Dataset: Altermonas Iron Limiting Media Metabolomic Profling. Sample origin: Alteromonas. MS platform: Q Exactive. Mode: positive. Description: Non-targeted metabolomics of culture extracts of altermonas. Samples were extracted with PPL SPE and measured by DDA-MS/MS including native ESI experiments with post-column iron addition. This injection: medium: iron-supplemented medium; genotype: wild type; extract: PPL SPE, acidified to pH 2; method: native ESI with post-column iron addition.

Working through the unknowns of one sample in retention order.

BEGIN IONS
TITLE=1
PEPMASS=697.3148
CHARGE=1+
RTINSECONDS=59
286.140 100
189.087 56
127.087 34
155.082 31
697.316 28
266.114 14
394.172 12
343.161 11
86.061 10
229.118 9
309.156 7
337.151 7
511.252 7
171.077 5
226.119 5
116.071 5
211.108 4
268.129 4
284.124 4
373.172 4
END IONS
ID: Best ion formula, uncertain: C29H45N8O12+.
Peak assignments: 697.316 precursor | 286.140 C12H20N3O5+ | 284.124 C12H18N3O5+ | 268.129 C12H18N3O4+ | 266.114 C12H16N3O4+ | 229.118 C10H17N2O4+ | 226.119 C10H16N3O3+ | 211.108 C10H15N2O3+ | 189.087 C7H13N2O4+ | 171.077 C7H11N2O3+ | 155.082 C7H11N2O2+ | 127.087 C6H11N2O+ | 116.071 C5H10NO2+ | 86.061 C4H8NO+

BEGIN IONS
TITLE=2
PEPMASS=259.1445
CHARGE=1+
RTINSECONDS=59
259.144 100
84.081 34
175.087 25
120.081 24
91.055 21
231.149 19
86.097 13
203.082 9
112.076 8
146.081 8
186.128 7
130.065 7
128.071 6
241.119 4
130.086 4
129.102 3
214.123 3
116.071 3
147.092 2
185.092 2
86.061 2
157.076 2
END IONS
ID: C15H19N2O2+; most likely C15H18N2O2 as [M+H]+. No structure assigned.
Peak assignments: 259.144 precursor | 231.149 C14H19N2O+ | 214.123 C14H16NO+ | 203.082 C11H11N2O2+ | 186.128 C13H16N+ | 175.087 C10H11N2O+ | 157.076 C10H9N2+ | 147.092 C9H11N2+ | 130.086 C6H12NO2+ | 130.065 C9H8N+ | 129.102 C6H13N2O+ | 128.071 C6H10NO2+ | 120.081 C8H10N+ | 116.071 C5H10NO2+ | 112.076 C6H10NO+ | 91.055 C7H7+ | 86.097 C5H12N+ | 86.061 C4H8NO+ | 84.081 C5H10N+

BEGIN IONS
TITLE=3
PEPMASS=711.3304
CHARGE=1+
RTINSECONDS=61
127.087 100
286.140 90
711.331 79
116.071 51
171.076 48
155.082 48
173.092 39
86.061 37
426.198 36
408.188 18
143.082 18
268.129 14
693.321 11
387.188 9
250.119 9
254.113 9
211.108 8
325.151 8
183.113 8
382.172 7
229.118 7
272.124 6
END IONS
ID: Best ion formula, uncertain: C30H47N8O12+.
Peak assignments: 711.331 precursor | 693.321 C30H45N8O11+ | 286.140 C12H20N3O5+ | 272.124 C11H18N3O5+ | 268.129 C12H18N3O4+ | 254.113 C11H16N3O4+ | 250.119 C12H16N3O3+ | 229.118 C10H17N2O4+ | 211.108 C10H15N2O3+ | 183.113 C9H15N2O2+ | 173.092 C7H13N2O3+ | 171.076 C7H11N2O3+ | 155.082 C7H11N2O2+ | 143.082 C6H11N2O2+ | 127.087 C6H11N2O+ | 116.071 C5H10NO2+ | 86.061 C4H8NO+
Ranked candidates for C30H46N8O12 [M+H]+: CC(O)C(NC(=O)CNC(=O)C1CC(O)CN1C(=O)C1CCCN1C(=O)CN)C(=O)N1CC(O)CC1C(=O)NCC(=O)N1CCCC1C(=O)O (in silico), p=10% | other, p=90%

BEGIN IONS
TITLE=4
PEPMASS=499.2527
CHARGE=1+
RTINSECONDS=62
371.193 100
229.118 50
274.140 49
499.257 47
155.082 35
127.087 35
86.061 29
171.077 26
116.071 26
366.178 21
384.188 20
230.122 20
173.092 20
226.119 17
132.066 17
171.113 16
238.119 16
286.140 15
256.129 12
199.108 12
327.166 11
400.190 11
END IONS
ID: C21H35N6O8+; most likely C21H34N6O8 as [M+H]+. No structure assigned. A better scan would help confirm this.
Peak assignments: 499.257 precursor | 384.188 C16H26N5O6+ | 371.193 C16H27N4O6+ | 366.178 C16H24N5O5+ | 327.166 C14H23N4O5+ | 286.140 C12H20N3O5+ | 274.140 C11H20N3O5+ | 256.129 C11H18N3O4+ | 238.119 C11H16N3O3+ | 229.118 C10H17N2O4+ | 226.119 C10H16N3O3+ | 199.108 C9H15N2O3+ | 173.092 C7H13N2O3+ | 171.113 C8H15N2O2+ | 171.077 C7H11N2O3+ | 155.082 C7H11N2O2+ | 132.066 C5H10NO3+ | 127.087 C6H11N2O+ | 116.071 C5H10NO2+ | 86.061 C4H8NO+

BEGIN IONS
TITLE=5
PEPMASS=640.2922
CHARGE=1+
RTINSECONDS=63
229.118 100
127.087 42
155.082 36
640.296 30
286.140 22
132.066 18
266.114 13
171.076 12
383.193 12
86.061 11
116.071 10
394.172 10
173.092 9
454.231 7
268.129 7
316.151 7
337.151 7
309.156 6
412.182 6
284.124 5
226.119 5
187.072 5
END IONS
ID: C27H42N7O11+; most likely C27H41N7O11 as [M+H]+. No structure assigned.
Peak assignments: 640.296 precursor | 454.231 C20H32N5O7+ | 286.140 C12H20N3O5+ | 284.124 C12H18N3O5+ | 268.129 C12H18N3O4+ | 266.114 C12H16N3O4+ | 229.118 C10H17N2O4+ | 226.119 C10H16N3O3+ | 187.072 C7H11N2O4+ | 173.092 C7H13N2O3+ | 171.076 C7H11N2O3+ | 155.082 C7H11N2O2+ | 132.066 C5H10NO3+ | 127.087 C6H11N2O+ | 116.071 C5H10NO2+ | 86.061 C4H8NO+

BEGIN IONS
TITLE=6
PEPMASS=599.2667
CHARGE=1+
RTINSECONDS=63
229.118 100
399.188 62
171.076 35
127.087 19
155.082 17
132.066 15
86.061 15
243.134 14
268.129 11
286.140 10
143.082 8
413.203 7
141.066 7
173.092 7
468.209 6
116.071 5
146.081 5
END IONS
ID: C25H39N6O11+; most likely C25H38N6O11 as [M+H]+. No structure assigned.
Peak assignments: 468.209 C20H30N5O8+ | 286.140 C12H20N3O5+ | 268.129 C12H18N3O4+ | 243.134 C11H19N2O4+ | 229.118 C10H17N2O4+ | 173.092 C7H13N2O3+ | 171.076 C7H11N2O3+ | 155.082 C7H11N2O2+ | 146.081 C6H12NO3+ | 143.082 C6H11N2O2+ | 141.066 C6H9N2O2+ | 132.066 C5H10NO3+ | 127.087 C6H11N2O+ | 116.071 C5H10NO2+ | 86.061 C4H8NO+

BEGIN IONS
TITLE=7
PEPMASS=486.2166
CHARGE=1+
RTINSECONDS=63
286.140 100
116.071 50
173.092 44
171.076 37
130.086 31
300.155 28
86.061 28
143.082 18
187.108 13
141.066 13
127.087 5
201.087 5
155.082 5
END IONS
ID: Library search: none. Formula: undetermined. Small ions: 173.092 C7H13N2O3+, 171.076 C7H11N2O3+, 143.082 C6H11N2O2+, 141.066 C6H9N2O2+, 130.086 C6H12NO2+, 127.087 C6H11N2O+, 116.071 C5H10NO2+, 86.061 C4H8NO+.

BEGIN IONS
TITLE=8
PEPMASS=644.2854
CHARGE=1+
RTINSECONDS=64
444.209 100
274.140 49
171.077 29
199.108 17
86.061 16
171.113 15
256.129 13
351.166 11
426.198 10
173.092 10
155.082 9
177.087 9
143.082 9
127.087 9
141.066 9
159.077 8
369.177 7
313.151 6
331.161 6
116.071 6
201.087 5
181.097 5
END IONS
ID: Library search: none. Formula: undetermined. Small ions: 173.092 C7H13N2O3+, 171.077 C7H11N2O3+, 159.077 C6H11N2O3+, 155.082 C7H11N2O2+, 143.082 C6H11N2O2+, 141.066 C6H9N2O2+, 127.087 C6H11N2O+, 116.071 C5H10NO2+, 86.061 C4H8NO+.

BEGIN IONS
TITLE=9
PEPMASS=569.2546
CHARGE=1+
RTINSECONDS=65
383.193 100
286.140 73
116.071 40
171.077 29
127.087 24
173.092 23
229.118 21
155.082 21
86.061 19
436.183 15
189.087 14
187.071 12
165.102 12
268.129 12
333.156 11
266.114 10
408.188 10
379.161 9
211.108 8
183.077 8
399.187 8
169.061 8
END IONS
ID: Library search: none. Formula: undetermined. Small ions: 173.092 C7H13N2O3+, 171.077 C7H11N2O3+, 169.061 C7H9N2O3+, 165.102 C9H13N2O+, 155.082 C7H11N2O2+, 127.087 C6H11N2O+, 116.071 C5H10NO2+, 86.061 C4H8NO+.

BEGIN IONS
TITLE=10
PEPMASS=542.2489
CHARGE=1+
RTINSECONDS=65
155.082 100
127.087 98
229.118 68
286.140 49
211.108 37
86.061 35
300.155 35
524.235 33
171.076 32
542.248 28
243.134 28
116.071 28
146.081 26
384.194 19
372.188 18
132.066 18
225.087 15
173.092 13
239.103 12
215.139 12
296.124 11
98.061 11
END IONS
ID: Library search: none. Candidate ion formulas, none certain: C28H36N3O8+, score 0.11. Small ions: 173.092 C7H13N2O3+, 171.076 C7H11N2O3+, 155.082 C7H11N2O2+, 146.081 C6H12NO3+, 132.066 C5H10NO3+, 127.087 C6H11N2O+, 116.071 C5H10NO2+, 98.061 C5H8NO+, 86.061 C4H8NO+.

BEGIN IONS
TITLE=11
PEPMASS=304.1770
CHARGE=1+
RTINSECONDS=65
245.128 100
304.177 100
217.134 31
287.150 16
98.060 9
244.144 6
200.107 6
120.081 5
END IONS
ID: Tentatively N=C(N)NCCCC1NC(=O)C(Cc2ccccc2)NC1=O or a related isomer (C15H21N5O2, [M+H]+).
Peak assignments: 304.177 precursor | 287.150 C15H19N4O2+ | 245.128 C14H17N2O2+ | 244.144 C14H18N3O+ | 217.134 C13H17N2O+ | 200.107 C13H14NO+ | 120.081 C8H10N+ | 98.060 C5H8NO+
Ranked candidates for C15H21N5O2 [M+H]+: N=C(N)NCCCC1NC(=O)C(Cc2ccccc2)NC1=O, p=58% | other, p=42%

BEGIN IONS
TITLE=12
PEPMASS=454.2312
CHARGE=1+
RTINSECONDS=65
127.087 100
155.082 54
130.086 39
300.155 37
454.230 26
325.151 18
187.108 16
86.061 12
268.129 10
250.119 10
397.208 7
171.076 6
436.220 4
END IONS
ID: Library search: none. Candidate ion formulas, none certain: C20H32N5O7+, score 0.12. Small ions: 171.076 C7H11N2O3+, 155.082 C7H11N2O2+, 130.086 C6H12NO2+, 127.087 C6H11N2O+, 86.061 C4H8NO+.

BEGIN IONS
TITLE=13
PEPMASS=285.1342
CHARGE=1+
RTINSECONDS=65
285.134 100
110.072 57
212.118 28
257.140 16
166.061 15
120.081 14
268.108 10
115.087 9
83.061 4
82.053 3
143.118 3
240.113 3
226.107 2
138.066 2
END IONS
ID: Likely CYCLO(-HIS-PHE), O=C1NC(Cc2cnc[nH]2)C(=O)NC1Cc1ccccc1 or a close isomer (C15H16N4O2, [M+H]+). Likely class: Carboxylic acids and derivatives.
Peak assignments: 285.134 precursor | 268.108 C15H14N3O2+ | 257.140 C14H17N4O+ | 240.113 C14H14N3O+ | 212.118 C13H14N3+ | 166.061 C7H8N3O2+ | 138.066 C6H8N3O+ | 120.081 C8H10N+ | 115.087 C5H11N2O+ | 110.072 C5H8N3+ | 83.061 C4H7N2+
Ranked candidates: CYCLO(-HIS-PHE), O=C1NC(Cc2cnc[nH]2)C(=O)NC1Cc1ccccc1 as [M+H]+, p=71% | Phe-his, NC(Cc1ccccc1)C(=O)NC(Cc1cnc[nH]1)C(=O)O as [M+H-H2O]+, p=9% | other, p=20%

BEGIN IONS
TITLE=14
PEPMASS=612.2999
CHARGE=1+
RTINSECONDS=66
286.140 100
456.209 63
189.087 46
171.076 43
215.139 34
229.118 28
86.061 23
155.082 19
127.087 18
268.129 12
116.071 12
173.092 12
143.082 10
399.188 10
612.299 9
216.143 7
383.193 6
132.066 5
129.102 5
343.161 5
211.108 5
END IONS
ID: Best ion formula, uncertain: C26H42N7O10+. A better scan would help confirm this.
Peak assignments: 612.299 precursor | 456.209 C19H30N5O8+ | 399.188 C17H27N4O7+ | 286.140 C12H20N3O5+ | 268.129 C12H18N3O4+ | 229.118 C10H17N2O4+ | 215.139 C10H19N2O3+ | 211.108 C10H15N2O3+ | 189.087 C7H13N2O4+ | 173.092 C7H13N2O3+ | 171.076 C7H11N2O3+ | 155.082 C7H11N2O2+ | 143.082 C6H11N2O2+ | 132.066 C5H10NO3+ | 129.102 C6H13N2O+ | 127.087 C6H11N2O+ | 116.071 C5H10NO2+ | 86.061 C4H8NO+

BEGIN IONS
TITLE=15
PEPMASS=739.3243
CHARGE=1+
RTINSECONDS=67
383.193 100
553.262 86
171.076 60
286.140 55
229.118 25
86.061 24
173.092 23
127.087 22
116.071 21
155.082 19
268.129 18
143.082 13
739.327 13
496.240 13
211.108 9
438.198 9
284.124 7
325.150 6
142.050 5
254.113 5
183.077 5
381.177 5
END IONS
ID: C31H47N8O13+; most likely C31H46N8O13 as [M+H]+. No structure assigned.
Peak assignments: 739.327 precursor | 286.140 C12H20N3O5+ | 284.124 C12H18N3O5+ | 268.129 C12H18N3O4+ | 254.113 C11H16N3O4+ | 229.118 C10H17N2O4+ | 211.108 C10H15N2O3+ | 183.077 C8H11N2O3+ | 173.092 C7H13N2O3+ | 171.076 C7H11N2O3+ | 155.082 C7H11N2O2+ | 143.082 C6H11N2O2+ | 142.050 C6H8NO3+ | 127.087 C6H11N2O+ | 116.071 C5H10NO2+ | 86.061 C4H8NO+

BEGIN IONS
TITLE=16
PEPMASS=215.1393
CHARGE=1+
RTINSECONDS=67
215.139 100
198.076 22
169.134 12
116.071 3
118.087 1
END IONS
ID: C10H19N2O3+; most likely C10H18N2O3 as [M+H]+. No structure assigned.

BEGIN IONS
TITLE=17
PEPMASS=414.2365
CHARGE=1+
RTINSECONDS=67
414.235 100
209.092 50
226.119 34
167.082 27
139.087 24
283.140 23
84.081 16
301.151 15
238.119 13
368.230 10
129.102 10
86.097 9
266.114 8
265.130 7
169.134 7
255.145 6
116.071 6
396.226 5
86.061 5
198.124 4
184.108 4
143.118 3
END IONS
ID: Tentatively NCCCCC(NC(=O)C1CCCN1C(=O)CNC(=O)C1CC(O)CN1)C(=O)O or a related isomer (C18H31N5O6, [M+H]+). A better scan would help confirm this.
Peak assignments: 414.235 precursor | 396.226 C18H30N5O5+ | 368.230 C17H30N5O4+ | 301.151 C12H21N4O5+ | 283.140 C12H19N4O4+ | 266.114 C12H16N3O4+ | 265.130 C12H17N4O3+ | 255.145 C11H19N4O3+ | 238.119 C11H16N3O3+ | 226.119 C10H16N3O3+ | 209.092 C10H13N2O3+ | 198.124 C9H16N3O2+ | 184.108 C8H14N3O2+ | 169.134 C9H17N2O+ | 167.082 C8H11N2O2+ | 143.118 C7H15N2O+ | 139.087 C7H11N2O+ | 129.102 C6H13N2O+ | 116.071 C5H10NO2+ | 86.097 C5H12N+ | 86.061 C4H8NO+ | 84.081 C5H10N+
Ranked candidates for C18H31N5O6 [M+H]+: NCCCCC(NC(=O)C1CCCN1C(=O)CNC(=O)C1CC(O)CN1)C(=O)O, p=54% | other, p=46%

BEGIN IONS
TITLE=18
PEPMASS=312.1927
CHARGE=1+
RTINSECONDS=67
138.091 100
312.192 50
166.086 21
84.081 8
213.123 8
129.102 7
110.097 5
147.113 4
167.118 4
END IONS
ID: Best ion formula, uncertain: C15H26N3O4+.
Peak assignments: 312.192 precursor | 213.123 C10H17N2O3+ | 167.118 C9H15N2O+ | 166.086 C9H12NO2+ | 147.113 C6H15N2O2+ | 138.091 C8H12NO+ | 129.102 C6H13N2O+ | 110.097 C7H12N+ | 84.081 C5H10N+
Ranked candidates for C15H25N3O4 [M+H]+: NCCCCC(NC(=O)C1CCCN1C(=O)C1CC1)C(=O)O (in silico), p=12% | other, p=88%

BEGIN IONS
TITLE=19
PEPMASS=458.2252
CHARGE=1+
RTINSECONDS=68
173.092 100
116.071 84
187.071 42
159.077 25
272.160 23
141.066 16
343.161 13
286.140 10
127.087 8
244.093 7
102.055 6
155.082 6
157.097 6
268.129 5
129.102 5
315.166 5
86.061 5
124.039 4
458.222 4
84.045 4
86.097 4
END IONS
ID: Best ion formula, uncertain: C19H32N5O8+. Another ion of the same compound would help confirm this.
Peak assignments: 458.222 precursor | 343.161 C14H23N4O6+ | 315.166 C13H23N4O5+ | 286.140 C12H20N3O5+ | 272.160 C12H22N3O4+ | 268.129 C12H18N3O4+ | 244.093 C9H14N3O5+ | 187.071 C7H11N2O4+ | 173.092 C7H13N2O3+ | 159.077 C6H11N2O3+ | 157.097 C7H13N2O2+ | 155.082 C7H11N2O2+ | 141.066 C6H9N2O2+ | 129.102 C6H13N2O+ | 127.087 C6H11N2O+ | 124.039 C6H6NO2+ | 116.071 C5H10NO2+ | 102.055 C4H8NO2+ | 86.097 C5H12N+ | 86.061 C4H8NO+ | 84.045 C4H6NO+

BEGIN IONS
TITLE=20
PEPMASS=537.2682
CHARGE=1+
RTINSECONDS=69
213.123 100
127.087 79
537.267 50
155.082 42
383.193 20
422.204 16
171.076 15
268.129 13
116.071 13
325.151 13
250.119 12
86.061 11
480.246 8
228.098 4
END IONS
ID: C24H37N6O8+; most likely C24H36N6O8 as [M+H]+. No structure assigned. Likely class: Carboxylic acids and derivatives.
Peak assignments: 537.267 precursor | 480.246 C22H34N5O7+ | 422.204 C19H28N5O6+ | 383.193 C17H27N4O6+ | 325.151 C14H21N4O5+ | 268.129 C12H18N3O4+ | 250.119 C12H16N3O3+ | 228.098 C9H14N3O4+ | 213.123 C10H17N2O3+ | 171.076 C7H11N2O3+ | 155.082 C7H11N2O2+ | 127.087 C6H11N2O+ | 116.071 C5H10NO2+ | 86.061 C4H8NO+
Ranked candidates for C24H36N6O8 [M+H]+: NCC(=O)N1CCCC1C(=O)N1CC(O)CC1C(=O)NCC(=O)N1CCCC1C(=O)N1CC(O)CC1C=O, p=30% | other, p=70%

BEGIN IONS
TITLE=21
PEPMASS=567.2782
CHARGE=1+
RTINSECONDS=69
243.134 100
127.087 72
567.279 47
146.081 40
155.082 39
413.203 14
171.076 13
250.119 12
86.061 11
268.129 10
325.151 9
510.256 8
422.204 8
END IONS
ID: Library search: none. Formula: undetermined. Small ions: 171.076 C7H11N2O3+, 155.082 C7H11N2O2+, 146.081 C6H12NO3+, 127.087 C6H11N2O+, 86.061 C4H8NO+.

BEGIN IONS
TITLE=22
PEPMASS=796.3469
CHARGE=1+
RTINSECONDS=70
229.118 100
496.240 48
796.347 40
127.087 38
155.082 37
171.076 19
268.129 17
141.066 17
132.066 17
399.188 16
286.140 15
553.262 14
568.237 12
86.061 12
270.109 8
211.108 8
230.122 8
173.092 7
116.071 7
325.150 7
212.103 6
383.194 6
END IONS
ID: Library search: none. Formula: undetermined. Small ions: 173.092 C7H13N2O3+, 171.076 C7H11N2O3+, 155.082 C7H11N2O2+, 141.066 C6H9N2O2+, 132.066 C5H10NO3+, 127.087 C6H11N2O+, 116.071 C5H10NO2+, 86.061 C4H8NO+.
